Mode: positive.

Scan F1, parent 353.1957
335.185=100 "C19H27O5+"
335.149=74
321.132=84
307.154=74 "C17H23O5+"
303.123=60
293.138=90 "C16H21O5+"
275.128=96 "C16H19O4+"
261.112=92
247.134=62 "C15H19O3+"
243.102=56
233.118=88 "C14H17O3+"
229.122=55
219.102=49 "C13H15O3+"
215.107=84
205.123=59 "C13H17O2+"
201.091=51
187.112=59 "C13H15O+"
173.096=49 "C12H13O+"
Result: Ion C19H29O6+, likely [M+H]+ of C19H28O6; structure open. Observed at 945 s.

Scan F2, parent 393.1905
393.190=100 "precursor"
375.180=83 "C21H27O6+"
375.144=53
361.164=75 "C20H25O6+"
361.127=59
343.154=77 "C20H23O5+"
333.133=65 "C18H21O6+"
315.159=89 "C19H23O4+"
315.123=59 "C18H19O5+"
301.143=57 "C18H21O4+"
297.149=49 "C19H21O3+"
287.128=63 "C17H19O4+"
283.133=52 "C18H19O3+"
273.112=50 "C16H17O4+"
255.138=54 "C17H19O2+"
241.122=53 "C16H17O2+"
227.107=49 "C15H15O2+"
137.046=79
Result: Ion C21H29O7+, likely [M+H]+ of C21H28O7; structure open. Observed at 958 s.

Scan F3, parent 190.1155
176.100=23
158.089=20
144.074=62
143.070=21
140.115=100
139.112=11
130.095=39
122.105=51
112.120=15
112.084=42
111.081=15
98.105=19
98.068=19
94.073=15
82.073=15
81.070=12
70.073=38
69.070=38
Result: The ion is C9H17O4+. The selected precursor is its M+1 isotope peak. Observed at 942 s.

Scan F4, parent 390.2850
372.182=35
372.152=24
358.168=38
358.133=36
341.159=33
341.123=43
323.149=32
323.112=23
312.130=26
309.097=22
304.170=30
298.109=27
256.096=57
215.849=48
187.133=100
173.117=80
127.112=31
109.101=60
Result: Fragments with one fitting formula: 173.117 C9H17O3+, 127.112 C8H15O+, 109.101 C8H13+. Observed at 950 s.

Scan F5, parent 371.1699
355.070=87
321.132=35
311.149=22 "C16H23O6+"
307.117=25 "C16H19O6+"
303.020=22
293.138=53 "C16H21O5+"
285.010=100
279.122=39 "C15H19O5+"
275.128=23 "C16H19O4+"
261.113=42 "C15H17O4+"
247.096=22
233.118=41 "C14H17O3+"
219.102=25 "C13H15O3+"
215.107=21
201.091=30 "C13H13O2+"
191.106=23 "C12H15O2+"
173.096=26 "C12H13O+"
91.057=93
Result: Ion C18H27O8+, likely [M+H]+ of C18H26O8; structure open. Observed at 953 s.

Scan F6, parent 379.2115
361.165=88
347.149=86
333.169=56 "C19H25O5+"
329.139=70
319.153=68 "C18H23O5+"
319.119=54
315.160=52 "C19H23O4+"
301.144=100 "C18H21O4+"
287.128=69
283.133=50 "C18H19O3+"
273.149=59 "C17H21O3+"
273.112=55
269.117=54
259.133=61 "C16H19O3+"
255.138=55
241.123=66
227.107=51
129.091=81 "C7H13O2+"
Result: Ion formula probably C21H31O6+. Observed at 948 s.

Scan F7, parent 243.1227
211.133=100
211.097=20 "C11H15O4+"
197.081=22 "C10H13O4+"
193.122=17
183.138=89
183.102=10 "C10H15O3+"
179.107=16 "C11H15O2+"
179.070=42 "C10H11O3+"
165.127=24 "C11H17O+"
151.112=17 "C10H15O+"
151.075=38 "C9H11O2+"
147.117=19 "C11H15+"
135.044=11
133.101=18 "C10H13+"
133.065=20 "C9H9O+"
123.080=9 "C8H11O+"
105.070=10 "C8H9+"
85.028=8 "C4H5O2+"
Result: Ion C12H19O5+, likely [M+H]+ of C12H18O5; structure open. Observed at 955 s.

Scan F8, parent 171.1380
171.138=15 "precursor"
153.091=9
139.112=100 "C9H15O+"
139.076=9
125.096=10 "C8H13O+"
121.101=45 "C9H13+"
111.117=25 "C8H15+"
111.081=15 "C7H11O+"
97.101=36 "C7H13+"
97.065=23 "C6H9O+"
95.086=21 "C7H11+"
93.070=29 "C7H9+"
83.086=11 "C6H11+"
83.049=8 "C5H7O+"
81.070=26 "C6H9+"
79.054=8 "C6H7+"
69.070=56 "C5H9+"
55.055=13 "C4H7+"
Result: A weak lead: FA 9:1 methyl ester, C10H18O2, [M+H]+. Observed at 942 s.

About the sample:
Listed for the study as a whole: Synechococcus, environmental samples
MS platform: Q Exactive HF
Preparation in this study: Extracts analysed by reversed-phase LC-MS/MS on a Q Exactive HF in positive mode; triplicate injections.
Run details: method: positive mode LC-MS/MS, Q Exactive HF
Dataset: DOM Interlab-LCMS 2021 - Lab24
